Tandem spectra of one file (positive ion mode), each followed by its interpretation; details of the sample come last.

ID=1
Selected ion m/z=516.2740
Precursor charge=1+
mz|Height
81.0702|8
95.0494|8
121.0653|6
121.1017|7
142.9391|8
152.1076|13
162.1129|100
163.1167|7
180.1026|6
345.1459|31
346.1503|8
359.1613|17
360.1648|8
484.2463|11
By mass alone: 162.1129 C7H16NO3+, 152.1076 C9H14NO+, 121.1017 C9H13+, 121.0653 C8H9O+, 95.0494 C6H7O+, 81.0702 C6H9+. No formula scored well. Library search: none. RT 4.1 min.

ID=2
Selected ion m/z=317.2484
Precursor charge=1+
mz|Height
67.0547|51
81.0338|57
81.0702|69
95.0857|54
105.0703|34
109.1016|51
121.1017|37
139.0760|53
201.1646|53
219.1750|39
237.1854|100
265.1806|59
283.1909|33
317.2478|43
By mass alone: 139.0760 C8H11O2+, 121.1017 C9H13+, 109.1016 C8H13+, 105.0703 C8H9+, 95.0857 C7H11+, 81.0702 C6H9+, 81.0338 C5H5O+, 67.0547 C5H7+. No formula scored well. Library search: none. RT 4.0 min.

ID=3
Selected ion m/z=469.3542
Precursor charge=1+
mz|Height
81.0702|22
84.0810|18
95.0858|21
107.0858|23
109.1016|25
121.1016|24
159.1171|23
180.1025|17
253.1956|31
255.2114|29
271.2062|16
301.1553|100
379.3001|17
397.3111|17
By mass alone: 159.1171 C12H15+, 121.1016 C9H13+, 109.1016 C8H13+, 107.0858 C8H11+, 95.0858 C7H11+, 84.0810 C5H10N+, 81.0702 C6H9+. No formula scored well. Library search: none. RT 3.8 min.

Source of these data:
Species: Homo sapiens
MS platform: Q Exactive
Material form: lyophilized
Method: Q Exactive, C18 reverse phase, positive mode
Treatment: omnivore diet
Material: feces
Extract: methanol-water (1:1)
Study: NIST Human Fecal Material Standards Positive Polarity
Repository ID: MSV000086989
